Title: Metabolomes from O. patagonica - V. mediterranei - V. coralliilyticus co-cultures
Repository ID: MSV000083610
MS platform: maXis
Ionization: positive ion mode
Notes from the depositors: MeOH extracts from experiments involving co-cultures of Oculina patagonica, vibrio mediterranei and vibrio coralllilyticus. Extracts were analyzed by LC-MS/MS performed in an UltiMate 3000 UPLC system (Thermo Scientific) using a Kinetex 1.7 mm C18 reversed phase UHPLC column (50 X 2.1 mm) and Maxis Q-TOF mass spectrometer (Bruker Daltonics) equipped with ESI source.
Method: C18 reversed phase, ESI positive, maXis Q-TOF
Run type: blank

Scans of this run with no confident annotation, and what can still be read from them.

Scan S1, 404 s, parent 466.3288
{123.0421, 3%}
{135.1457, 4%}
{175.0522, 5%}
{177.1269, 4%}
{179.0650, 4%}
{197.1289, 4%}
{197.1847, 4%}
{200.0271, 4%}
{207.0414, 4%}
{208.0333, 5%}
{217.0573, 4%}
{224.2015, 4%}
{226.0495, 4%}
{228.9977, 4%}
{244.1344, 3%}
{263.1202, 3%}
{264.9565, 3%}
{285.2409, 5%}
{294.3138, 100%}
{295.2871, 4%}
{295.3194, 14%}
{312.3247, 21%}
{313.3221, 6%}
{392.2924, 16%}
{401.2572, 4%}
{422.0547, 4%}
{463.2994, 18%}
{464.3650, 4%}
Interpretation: Probably LPE O-18:1, C23H48NO6P, as [M+H]+.
Peaks: m/z 392.2924 C20H43NO4P+ (C3H6O2 lost) | m/z 312.3247 C20H42NO+ | m/z 294.3138 C20H40N+ | m/z 285.2409 C17H33O3+ | m/z 207.0414 C7H12O5P+ | m/z 175.0522 C7H12O3P+

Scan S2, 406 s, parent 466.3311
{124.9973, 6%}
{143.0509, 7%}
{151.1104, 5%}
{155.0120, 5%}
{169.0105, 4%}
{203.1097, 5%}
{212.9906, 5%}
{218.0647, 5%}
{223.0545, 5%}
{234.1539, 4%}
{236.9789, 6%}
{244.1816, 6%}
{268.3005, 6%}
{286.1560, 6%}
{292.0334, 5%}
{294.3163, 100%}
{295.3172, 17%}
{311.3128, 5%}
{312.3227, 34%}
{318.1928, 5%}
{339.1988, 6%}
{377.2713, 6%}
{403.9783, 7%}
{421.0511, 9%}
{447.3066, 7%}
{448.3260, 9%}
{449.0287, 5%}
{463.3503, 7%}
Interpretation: Probably LPE O-18:1, C23H48NO6P, as [M+H]+.
Peaks: m/z 294.3163 C20H40N+ | m/z 268.3005 C18H38N+

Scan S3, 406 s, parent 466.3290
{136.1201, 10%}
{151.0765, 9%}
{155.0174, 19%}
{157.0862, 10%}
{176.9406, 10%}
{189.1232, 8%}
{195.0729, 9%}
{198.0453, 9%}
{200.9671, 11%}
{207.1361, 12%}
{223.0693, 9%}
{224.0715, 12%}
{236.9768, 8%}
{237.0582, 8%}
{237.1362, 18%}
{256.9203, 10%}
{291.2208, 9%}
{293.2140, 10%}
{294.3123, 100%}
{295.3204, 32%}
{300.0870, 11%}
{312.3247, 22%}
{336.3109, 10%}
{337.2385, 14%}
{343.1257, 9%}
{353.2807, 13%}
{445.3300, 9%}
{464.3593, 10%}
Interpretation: Ion formula C23H49NO6P+; adduct and structure open.

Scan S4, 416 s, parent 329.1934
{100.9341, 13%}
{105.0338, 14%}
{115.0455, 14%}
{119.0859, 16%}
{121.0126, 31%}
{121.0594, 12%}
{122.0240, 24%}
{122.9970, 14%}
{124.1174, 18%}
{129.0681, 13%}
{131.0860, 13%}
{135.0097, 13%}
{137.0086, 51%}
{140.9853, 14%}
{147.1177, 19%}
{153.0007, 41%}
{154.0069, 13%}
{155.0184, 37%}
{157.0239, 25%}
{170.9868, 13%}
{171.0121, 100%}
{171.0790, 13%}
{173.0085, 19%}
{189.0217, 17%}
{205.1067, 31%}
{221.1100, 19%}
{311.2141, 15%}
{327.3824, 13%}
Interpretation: By mass alone: 147.1177 C11H15+, 131.0860 C10H11+, 119.0859 C9H11+.

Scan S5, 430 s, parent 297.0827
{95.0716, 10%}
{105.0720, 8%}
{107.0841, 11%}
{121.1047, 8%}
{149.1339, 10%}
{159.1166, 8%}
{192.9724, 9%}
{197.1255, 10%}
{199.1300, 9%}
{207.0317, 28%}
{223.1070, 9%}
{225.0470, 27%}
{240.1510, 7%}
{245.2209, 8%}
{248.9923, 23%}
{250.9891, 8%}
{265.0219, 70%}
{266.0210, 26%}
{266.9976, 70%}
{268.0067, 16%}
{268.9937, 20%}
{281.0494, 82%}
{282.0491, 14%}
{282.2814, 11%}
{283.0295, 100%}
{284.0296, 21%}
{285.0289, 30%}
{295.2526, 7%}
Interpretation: Reads as siloxane background ion. This scan alone may not settle the call.

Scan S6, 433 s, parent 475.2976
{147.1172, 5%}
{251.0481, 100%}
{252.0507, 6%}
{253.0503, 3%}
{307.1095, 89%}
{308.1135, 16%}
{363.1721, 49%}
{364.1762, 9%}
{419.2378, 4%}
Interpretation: C28H44O4P+; most likely C28H43O4P as [M+H]+. No structure assigned. Likely class: Organic phosphoric acids and derivatives.
Peaks: m/z 363.1721 C20H28O4P+ | m/z 307.1095 C16H20O4P+ | m/z 147.1172 C11H15+
Structure candidates for C28H43O4P [M+H]+, most likely first: bis(2,4-ditert-butylphenyl) hydrogen phosphate, CC(C)(C)c1ccc(OP(=O)(O)Oc2ccc(C(C)(C)C)cc2C(C)(C)C)c(C(C)(C)C)c1, p=30% | bis(2,6-ditert-butylphenyl) hydrogen phosphate, CC(C)(C)c1cccc(C(C)(C)C)c1OP(=O)(O)Oc1c(C(C)(C)C)cccc1C(C)(C)C, p=7% | CC(C)(C)CC(C)(C)c1ccc(OP(=O)(O)Oc2ccc(C(C)(C)CC(C)(C)C)cc2)cc1, p=4% | bis(3,5-ditert-butylphenyl) hydrogen phosphate, CC(C)(C)c1cc(OP(=O)(O)Oc2cc(C(C)(C)C)cc(C(C)(C)C)c2)cc(C(C)(C)C)c1, p=3% | not listed, p=56%

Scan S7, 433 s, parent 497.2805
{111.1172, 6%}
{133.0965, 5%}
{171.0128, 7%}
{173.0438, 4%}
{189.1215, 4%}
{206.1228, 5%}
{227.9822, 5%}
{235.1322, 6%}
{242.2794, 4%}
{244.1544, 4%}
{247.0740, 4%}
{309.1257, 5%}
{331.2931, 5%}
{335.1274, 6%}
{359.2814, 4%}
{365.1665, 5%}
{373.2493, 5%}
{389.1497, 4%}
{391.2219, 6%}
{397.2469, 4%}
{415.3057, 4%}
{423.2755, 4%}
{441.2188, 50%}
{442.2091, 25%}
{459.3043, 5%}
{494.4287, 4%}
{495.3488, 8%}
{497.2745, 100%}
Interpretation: Precursor loses C4H8 to 441.2188. By mass alone: 133.0965 C5H13N2O2+, 111.1172 C8H15+.

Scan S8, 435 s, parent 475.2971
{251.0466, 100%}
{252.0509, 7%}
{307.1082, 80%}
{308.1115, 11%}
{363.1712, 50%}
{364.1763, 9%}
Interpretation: C28H44O4P+; most likely C28H43O4P as [M+H]+. No structure assigned. Likely class: Organic phosphoric acids and derivatives.
Peaks: m/z 363.1712 C20H28O4P+ | m/z 307.1082 C16H20O4P+ | m/z 251.0466 C12H12O4P+
Structure candidates for C28H43O4P [M+H]+, most likely first: bis(2,4-ditert-butylphenyl) hydrogen phosphate, CC(C)(C)c1ccc(OP(=O)(O)Oc2ccc(C(C)(C)C)cc2C(C)(C)C)c(C(C)(C)C)c1, p=30% | bis(2,6-ditert-butylphenyl) hydrogen phosphate, CC(C)(C)c1cccc(C(C)(C)C)c1OP(=O)(O)Oc1c(C(C)(C)C)cccc1C(C)(C)C, p=7% | CC(C)(C)CC(C)(C)c1ccc(OP(=O)(O)Oc2ccc(C(C)(C)CC(C)(C)C)cc2)cc1, p=4% | bis(3,5-ditert-butylphenyl) hydrogen phosphate, CC(C)(C)c1cc(OP(=O)(O)Oc2cc(C(C)(C)C)cc(C(C)(C)C)c2)cc(C(C)(C)C)c1, p=3% | not listed, p=56%

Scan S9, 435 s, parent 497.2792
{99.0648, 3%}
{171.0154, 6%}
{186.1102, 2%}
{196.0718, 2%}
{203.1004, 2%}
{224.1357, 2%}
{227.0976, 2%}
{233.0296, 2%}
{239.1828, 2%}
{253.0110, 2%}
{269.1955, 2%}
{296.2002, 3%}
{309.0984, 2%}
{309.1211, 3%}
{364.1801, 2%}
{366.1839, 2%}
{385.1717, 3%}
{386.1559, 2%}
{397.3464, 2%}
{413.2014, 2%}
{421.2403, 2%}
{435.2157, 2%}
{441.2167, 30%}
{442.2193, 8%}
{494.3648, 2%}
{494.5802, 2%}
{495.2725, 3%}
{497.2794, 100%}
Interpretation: Tentatively bis(2,4-ditert-butylphenyl) hydrogen phosphate, CC(C)(C)c1ccc(OP(=O)(O)Oc2ccc(C(C)(C)C)cc2C(C)(C)C)c(C(C)(C)C)c1 (C28H43O4P, [M+Na]+). Likely class: Organic phosphoric acids and derivatives. Another ion of the same compound would help confirm this.
Peaks: m/z 497.2794 C28H43NaO4P+ precursor | m/z 441.2167 C24H35NaO4P+ (C4H8 lost) | m/z 309.1211 C14H23NaO4P+

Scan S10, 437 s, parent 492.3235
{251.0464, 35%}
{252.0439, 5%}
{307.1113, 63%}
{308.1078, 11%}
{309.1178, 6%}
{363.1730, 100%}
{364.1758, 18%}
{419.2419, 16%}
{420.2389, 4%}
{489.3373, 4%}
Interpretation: Tentatively bis(2,4-ditert-butylphenyl) hydrogen phosphate, CC(C)(C)c1ccc(OP(=O)(O)Oc2ccc(C(C)(C)C)cc2C(C)(C)C)c(C(C)(C)C)c1 (C28H43O4P, [M+NH4]+). Likely class: Organic phosphoric acids and derivatives.
Peaks: m/z 363.1730 C20H28O4P+ | m/z 307.1113 C16H20O4P+ | m/z 251.0464 C12H12O4P+
Structure candidates for C28H43O4P [M+NH4]+, most likely first: bis(2,4-ditert-butylphenyl) hydrogen phosphate, CC(C)(C)c1ccc(OP(=O)(O)Oc2ccc(C(C)(C)C)cc2C(C)(C)C)c(C(C)(C)C)c1, p=61% | bis(2,6-ditert-butylphenyl) hydrogen phosphate, CC(C)(C)c1cccc(C(C)(C)C)c1OP(=O)(O)Oc1c(C(C)(C)C)cccc1C(C)(C)C, p=4% | bis(3,5-ditert-butylphenyl) hydrogen phosphate, CC(C)(C)c1cc(OP(=O)(O)Oc2cc(C(C)(C)C)cc(C(C)(C)C)c2)cc(C(C)(C)C)c1, p=3% | not listed, p=32%

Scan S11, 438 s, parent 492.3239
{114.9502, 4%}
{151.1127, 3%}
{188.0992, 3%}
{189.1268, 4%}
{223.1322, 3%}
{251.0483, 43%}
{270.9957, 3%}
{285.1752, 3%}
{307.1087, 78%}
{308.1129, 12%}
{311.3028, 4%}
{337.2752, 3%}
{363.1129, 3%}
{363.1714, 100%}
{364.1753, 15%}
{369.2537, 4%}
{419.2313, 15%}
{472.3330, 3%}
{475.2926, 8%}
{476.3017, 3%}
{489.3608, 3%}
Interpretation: Tentatively bis(2,4-ditert-butylphenyl) hydrogen phosphate, CC(C)(C)c1ccc(OP(=O)(O)Oc2ccc(C(C)(C)C)cc2C(C)(C)C)c(C(C)(C)C)c1 (C28H43O4P, [M+NH4]+). Likely class: Organic phosphoric acids and derivatives.
Peaks: m/z 369.2537 C21H38O3P+ | m/z 363.1714 C20H28O4P+ | m/z 307.1087 C16H20O4P+
Structure candidates for C28H43O4P [M+NH4]+, most likely first: bis(2,4-ditert-butylphenyl) hydrogen phosphate, CC(C)(C)c1ccc(OP(=O)(O)Oc2ccc(C(C)(C)C)cc2C(C)(C)C)c(C(C)(C)C)c1, p=61% | bis(2,6-ditert-butylphenyl) hydrogen phosphate, CC(C)(C)c1cccc(C(C)(C)C)c1OP(=O)(O)Oc1c(C(C)(C)C)cccc1C(C)(C)C, p=4% | bis(3,5-ditert-butylphenyl) hydrogen phosphate, CC(C)(C)c1cc(OP(=O)(O)Oc2cc(C(C)(C)C)cc(C(C)(C)C)c2)cc(C(C)(C)C)c1, p=3% | not listed, p=32%

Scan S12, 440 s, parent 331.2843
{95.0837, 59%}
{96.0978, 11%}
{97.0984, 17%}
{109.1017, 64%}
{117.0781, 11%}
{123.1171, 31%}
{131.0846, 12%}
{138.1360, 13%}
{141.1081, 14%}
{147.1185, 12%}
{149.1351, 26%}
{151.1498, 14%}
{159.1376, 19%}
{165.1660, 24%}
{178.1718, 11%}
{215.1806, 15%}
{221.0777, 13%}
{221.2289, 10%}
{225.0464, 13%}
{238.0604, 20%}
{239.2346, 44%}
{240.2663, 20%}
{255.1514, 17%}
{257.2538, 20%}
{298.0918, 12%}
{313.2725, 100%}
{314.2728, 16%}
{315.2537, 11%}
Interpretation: A weak lead: MG 16:0, C19H38O4, [M+H]+.

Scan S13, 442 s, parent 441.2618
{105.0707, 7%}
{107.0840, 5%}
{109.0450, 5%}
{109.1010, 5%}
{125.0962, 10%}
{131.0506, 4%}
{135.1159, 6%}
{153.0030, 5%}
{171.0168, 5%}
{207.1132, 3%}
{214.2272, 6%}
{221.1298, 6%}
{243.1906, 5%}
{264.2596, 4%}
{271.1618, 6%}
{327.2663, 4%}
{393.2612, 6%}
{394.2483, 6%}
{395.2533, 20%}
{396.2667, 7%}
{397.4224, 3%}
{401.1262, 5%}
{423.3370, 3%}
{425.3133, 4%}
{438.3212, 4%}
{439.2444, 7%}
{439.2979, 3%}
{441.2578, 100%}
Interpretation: Precursor loses CH4S to 393.2612. By mass alone: 105.0707 C8H9+.

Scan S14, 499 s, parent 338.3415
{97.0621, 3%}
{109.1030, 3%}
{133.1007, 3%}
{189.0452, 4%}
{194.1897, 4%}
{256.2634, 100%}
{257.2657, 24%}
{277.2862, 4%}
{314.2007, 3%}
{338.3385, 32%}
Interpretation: C22H44NO+; most likely C22H43NO as [M+H]+. No structure assigned. This scan alone may not settle the call.
Peaks: m/z 338.3385 C22H44NO+ precursor | m/z 256.2634 C16H34NO+ (C6H10 lost)
Structure candidates for C22H43NO [M+H]+, most likely first: N-cyclohexylhexadecanamide, CCCCCCCCCCCCCCCC(=O)NC1CCCCC1, p=31% | not listed, p=69%

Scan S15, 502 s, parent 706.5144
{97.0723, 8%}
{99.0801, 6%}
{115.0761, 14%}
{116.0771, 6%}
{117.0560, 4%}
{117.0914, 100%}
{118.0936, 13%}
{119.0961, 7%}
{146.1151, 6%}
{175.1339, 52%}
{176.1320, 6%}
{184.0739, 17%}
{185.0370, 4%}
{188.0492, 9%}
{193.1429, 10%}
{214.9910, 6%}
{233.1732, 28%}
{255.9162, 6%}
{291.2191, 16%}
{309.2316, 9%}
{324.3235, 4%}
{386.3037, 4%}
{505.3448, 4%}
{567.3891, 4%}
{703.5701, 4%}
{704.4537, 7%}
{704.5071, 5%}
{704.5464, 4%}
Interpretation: Ranked ion formulas (unconfirmed): C41H73NO6P+, score 0.23.

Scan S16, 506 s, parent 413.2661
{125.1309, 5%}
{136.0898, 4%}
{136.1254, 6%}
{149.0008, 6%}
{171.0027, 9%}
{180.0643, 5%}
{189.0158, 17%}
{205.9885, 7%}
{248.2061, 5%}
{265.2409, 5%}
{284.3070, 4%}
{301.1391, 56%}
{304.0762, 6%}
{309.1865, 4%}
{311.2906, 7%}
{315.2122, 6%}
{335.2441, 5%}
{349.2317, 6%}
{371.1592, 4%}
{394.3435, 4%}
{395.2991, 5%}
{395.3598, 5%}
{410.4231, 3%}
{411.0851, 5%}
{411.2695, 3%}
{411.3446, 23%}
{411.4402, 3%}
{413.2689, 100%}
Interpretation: [M+Na]+ of C24H38O4; a weak lead is Dioctyl Phthalate, CCCCCCCCOC(=O)c1ccccc1C(=O)OCCCCCCCC or something close to it. Likely class: Benzene and substituted derivatives.
Peaks: m/z 413.2689 C24H38NaO4+ precursor | m/z 301.1391 C16H22NaO4+ | m/z 189.0158 C8H6NaO4+
Structure candidates for C24H38O4 [M+Na]+, most likely first: Dioctyl Phthalate, CCCCCCCCOC(=O)c1ccccc1C(=O)OCCCCCCCC, p=54% | Diisooctyl phthalate, CC(C)CCCCCOC(=O)c1ccccc1C(=O)OCCCCCC(C)C, p=8% | CCCCCCC(C)OC(=O)c1ccccc1C(=O)OC(C)CCCCCC, p=7% | not listed, p=31%

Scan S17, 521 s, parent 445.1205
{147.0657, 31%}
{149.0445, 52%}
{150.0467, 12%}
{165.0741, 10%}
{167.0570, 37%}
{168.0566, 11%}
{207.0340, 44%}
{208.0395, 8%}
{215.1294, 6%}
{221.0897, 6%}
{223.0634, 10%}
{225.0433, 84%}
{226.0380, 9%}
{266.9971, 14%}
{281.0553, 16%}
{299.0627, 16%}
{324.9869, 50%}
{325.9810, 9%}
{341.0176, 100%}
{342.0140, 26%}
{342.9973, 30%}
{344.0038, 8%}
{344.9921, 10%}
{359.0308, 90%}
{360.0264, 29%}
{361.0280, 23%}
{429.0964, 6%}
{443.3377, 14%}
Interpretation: Reads as siloxane background ion.

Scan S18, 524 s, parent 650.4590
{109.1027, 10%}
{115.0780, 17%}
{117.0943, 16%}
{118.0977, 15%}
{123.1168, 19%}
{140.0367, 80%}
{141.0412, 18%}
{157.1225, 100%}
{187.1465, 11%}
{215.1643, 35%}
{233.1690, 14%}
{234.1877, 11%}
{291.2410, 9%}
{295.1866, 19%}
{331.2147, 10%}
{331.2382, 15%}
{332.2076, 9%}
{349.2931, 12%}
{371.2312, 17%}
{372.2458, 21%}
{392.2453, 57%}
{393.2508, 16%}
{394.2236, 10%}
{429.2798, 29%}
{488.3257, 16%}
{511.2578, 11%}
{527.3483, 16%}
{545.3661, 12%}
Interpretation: By mass alone: 123.1168 C9H15+, 118.0977 C4H12N3O+, 109.1027 C8H13+.

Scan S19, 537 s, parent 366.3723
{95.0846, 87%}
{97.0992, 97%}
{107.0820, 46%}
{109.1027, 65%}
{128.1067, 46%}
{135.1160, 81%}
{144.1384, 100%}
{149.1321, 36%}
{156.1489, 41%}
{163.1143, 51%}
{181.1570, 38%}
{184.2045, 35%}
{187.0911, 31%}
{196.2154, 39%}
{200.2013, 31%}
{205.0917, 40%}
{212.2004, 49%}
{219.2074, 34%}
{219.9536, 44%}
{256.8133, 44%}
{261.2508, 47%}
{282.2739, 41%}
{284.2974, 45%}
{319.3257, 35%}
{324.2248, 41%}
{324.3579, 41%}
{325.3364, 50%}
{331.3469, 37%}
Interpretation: Ion formula probably C24H48NO+. Much of the strong signal is not assigned to this ion.
